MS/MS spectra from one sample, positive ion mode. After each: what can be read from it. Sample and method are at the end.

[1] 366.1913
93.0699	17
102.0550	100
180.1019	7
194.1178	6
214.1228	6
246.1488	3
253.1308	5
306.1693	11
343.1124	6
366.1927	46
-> Small ions: 102.0550 C4H8NO2+, 93.0699 C7H9+. Retention time: 6.1 min.

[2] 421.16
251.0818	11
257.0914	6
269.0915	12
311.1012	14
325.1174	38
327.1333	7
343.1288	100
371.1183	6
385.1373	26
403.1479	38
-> No confident match or formula. Retention time: 5.9 min.

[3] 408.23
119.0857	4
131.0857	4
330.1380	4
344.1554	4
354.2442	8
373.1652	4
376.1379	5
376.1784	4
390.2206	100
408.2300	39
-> No annotation. Retention time: 6.1 min.

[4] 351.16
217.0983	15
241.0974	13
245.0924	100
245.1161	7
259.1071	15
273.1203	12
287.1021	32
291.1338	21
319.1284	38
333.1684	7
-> Likely metal adduct ion. Estimated probability 0.62. Retention time: 6.1 min.

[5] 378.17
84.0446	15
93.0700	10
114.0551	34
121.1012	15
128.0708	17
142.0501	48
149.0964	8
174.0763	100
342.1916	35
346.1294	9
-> Small ions: 149.0964 C10H13O+, 142.0501 C6H8NO3+, 128.0708 C6H10NO2+, 121.1012 C9H13+, 114.0551 C5H8NO2+, 93.0700 C7H9+, 84.0446 C4H6NO+. Commonly read as 84.0446 (glutamate or glutamine fragment), though other structures fit. Retention time: 6.0 min.

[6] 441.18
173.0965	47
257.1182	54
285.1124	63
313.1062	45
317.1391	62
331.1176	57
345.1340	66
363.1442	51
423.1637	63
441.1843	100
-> Reads as calcium adduct ion (CaC17H36NO7Cl+). Estimated probability 0.68. Retention time: 6.0 min.

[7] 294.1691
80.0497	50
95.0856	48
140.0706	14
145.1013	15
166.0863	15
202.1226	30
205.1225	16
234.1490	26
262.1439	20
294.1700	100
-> Small ions: 140.0706 C7H10NO2+, 95.0856 C7H11+, 80.0497 C5H6N+. Retention time: 5.7 min.

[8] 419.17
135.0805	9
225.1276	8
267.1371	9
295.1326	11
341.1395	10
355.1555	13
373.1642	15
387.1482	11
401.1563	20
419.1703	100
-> Likely metal adduct ion. Estimated probability 0.69. Retention time: 5.9 min.

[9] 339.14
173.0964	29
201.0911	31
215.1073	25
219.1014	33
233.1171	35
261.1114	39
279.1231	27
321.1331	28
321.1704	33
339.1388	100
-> Reads as calcium adduct ion (CaC17H28O2Cl+). Estimated probability 0.50. Retention time: 6.3 min.

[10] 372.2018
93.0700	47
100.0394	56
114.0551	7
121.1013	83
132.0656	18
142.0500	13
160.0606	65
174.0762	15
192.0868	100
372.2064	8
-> Small ions: 160.0606 C6H10NO4+, 142.0500 C6H8NO3+, 132.0656 C5H10NO3+, 121.1013 C9H13+, 114.0551 C5H8NO2+, 100.0394 C4H6NO2+, 93.0700 C7H9+. Retention time: 5.8 min.

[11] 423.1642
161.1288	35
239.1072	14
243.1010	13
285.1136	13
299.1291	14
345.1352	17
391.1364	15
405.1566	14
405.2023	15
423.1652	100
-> Small ions: 161.1288 C7H17N2O2+. Retention time: 6.3 min.

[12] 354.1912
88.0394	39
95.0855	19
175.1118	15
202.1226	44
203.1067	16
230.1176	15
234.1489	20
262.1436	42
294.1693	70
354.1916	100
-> Small ions: 95.0855 C7H11+, 88.0394 C3H6NO2+. Retention time: 5.8 min.

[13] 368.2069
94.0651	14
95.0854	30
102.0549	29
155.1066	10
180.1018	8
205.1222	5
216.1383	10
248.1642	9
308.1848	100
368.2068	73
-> Small ions: 155.1066 C9H15O2+, 102.0549 C4H8NO2+, 95.0854 C7H11+, 94.0651 C6H8N+. Retention time: 5.7 min.

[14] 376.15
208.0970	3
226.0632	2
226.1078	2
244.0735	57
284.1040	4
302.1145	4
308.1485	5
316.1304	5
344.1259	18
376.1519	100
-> No confident match or formula. Retention time: 5.9 min.

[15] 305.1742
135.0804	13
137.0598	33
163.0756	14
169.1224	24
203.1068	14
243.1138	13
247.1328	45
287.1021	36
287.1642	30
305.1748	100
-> Small ions: 169.1224 C10H17O2+, 135.0804 C9H11O+. Retention time: 6.1 min.

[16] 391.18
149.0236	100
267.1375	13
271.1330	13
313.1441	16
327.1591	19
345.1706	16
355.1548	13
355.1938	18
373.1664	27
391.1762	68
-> Unassigned. Retention time: 6.3 min.

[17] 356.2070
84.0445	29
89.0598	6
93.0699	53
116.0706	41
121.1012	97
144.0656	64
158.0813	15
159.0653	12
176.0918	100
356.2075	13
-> Small ions: 158.0813 C7H12NO3+, 144.0656 C6H10NO3+, 121.1012 C9H13+, 116.0706 C5H10NO2+, 93.0699 C7H9+, 89.0598 C4H9O2+, 84.0445 C4H6NO+. Commonly read as 84.0445 (glutamate or glutamine fragment), though other structures fit. Retention time: 6.0 min.

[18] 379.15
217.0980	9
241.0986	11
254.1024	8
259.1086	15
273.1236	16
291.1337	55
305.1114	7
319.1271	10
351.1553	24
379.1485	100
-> Not annotated. Retention time: 5.9 min.

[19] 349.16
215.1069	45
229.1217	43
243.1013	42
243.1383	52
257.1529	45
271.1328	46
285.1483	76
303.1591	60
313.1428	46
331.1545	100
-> No annotation. Retention time: 5.8 min.

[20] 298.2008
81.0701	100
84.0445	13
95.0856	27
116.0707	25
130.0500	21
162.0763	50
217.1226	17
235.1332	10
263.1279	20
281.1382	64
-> Small ions: 162.0763 C6H12NO4+, 130.0500 C5H8NO3+, 116.0707 C5H10NO2+, 95.0856 C7H11+, 84.0445 C4H6NO+, 81.0701 C6H9+. Retention time: 6.3 min.

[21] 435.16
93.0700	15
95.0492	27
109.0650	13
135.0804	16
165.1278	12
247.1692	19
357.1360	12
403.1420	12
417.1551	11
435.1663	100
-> Small ions: 165.1278 C11H17O+, 135.0804 C9H11O+, 109.0650 C7H9O+, 95.0492 C6H7O+, 93.0700 C7H9+. Retention time: 6.0 min.

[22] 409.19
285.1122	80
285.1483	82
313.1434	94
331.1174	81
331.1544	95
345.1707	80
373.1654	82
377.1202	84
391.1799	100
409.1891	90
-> Reads as calcium adduct ion (CaC17H36NO5Cl+). A better scan would help confirm this. Estimated probability 0.79. Retention time: 6.2 min.

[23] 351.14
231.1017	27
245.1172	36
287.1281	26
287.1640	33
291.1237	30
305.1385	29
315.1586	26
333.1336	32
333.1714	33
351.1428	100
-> Reads as calcium adduct ion (CaC18H28O2Cl+). Estimated probability 0.57. Retention time: 6.2 min.

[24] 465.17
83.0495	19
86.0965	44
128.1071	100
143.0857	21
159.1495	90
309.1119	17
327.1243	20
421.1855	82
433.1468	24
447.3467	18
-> Small ions: 159.1495 C8H19N2O+, 143.0857 C11H11+, 128.1071 C7H14NO+, 86.0965 C5H12N+, 83.0495 C5H7O+. Commonly read as 86.0965 (leucine or isoleucine immonium), though other structures fit. Retention time: 6.3 min.

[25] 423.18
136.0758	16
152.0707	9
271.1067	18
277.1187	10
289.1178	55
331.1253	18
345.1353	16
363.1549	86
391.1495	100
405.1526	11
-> Small ions: 152.0707 C8H10NO2+, 136.0758 C8H10NO+. Commonly read as 136.0758 (tyrosine immonium), though other structures fit. Retention time: 5.8 min.

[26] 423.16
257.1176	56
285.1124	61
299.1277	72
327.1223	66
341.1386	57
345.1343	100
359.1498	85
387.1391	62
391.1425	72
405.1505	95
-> Reads as calcium adduct ion (CaC16H33NO7S+). Estimated probability 0.82. Retention time: 5.7 min.

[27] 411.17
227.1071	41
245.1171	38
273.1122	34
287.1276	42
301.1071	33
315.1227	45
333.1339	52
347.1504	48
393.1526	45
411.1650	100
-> Reads as calcium adduct ion (CaC16H34NO6Cl+). Estimated probability 0.74. Retention time: 5.9 min.

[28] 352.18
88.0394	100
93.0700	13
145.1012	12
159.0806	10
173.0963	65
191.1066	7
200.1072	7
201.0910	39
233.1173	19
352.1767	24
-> Reads as calcium adduct ion (CaC17H30NO4+). Estimated probability 0.68. Retention time: 5.9 min.

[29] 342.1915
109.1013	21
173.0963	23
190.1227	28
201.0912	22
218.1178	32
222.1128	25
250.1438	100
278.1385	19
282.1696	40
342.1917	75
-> Small ions: 109.1013 C8H13+. Retention time: 5.8 min.

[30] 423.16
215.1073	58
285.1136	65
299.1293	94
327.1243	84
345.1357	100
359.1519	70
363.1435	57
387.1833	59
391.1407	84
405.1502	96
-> Reads as calcium adduct ion (CaC16H33NO7S+). Estimated probability 0.66. Retention time: 6.1 min.

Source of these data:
Source given for the study: environmental samples
MS platform: Q Exactive
Study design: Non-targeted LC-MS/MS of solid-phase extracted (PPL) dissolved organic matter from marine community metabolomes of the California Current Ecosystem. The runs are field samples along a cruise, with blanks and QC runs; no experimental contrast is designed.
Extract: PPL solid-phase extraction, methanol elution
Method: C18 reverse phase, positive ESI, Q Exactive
Material: seawater dissolved organic matter
Latitude and longitude as deposited: 34.85 N, 121.52 W
Data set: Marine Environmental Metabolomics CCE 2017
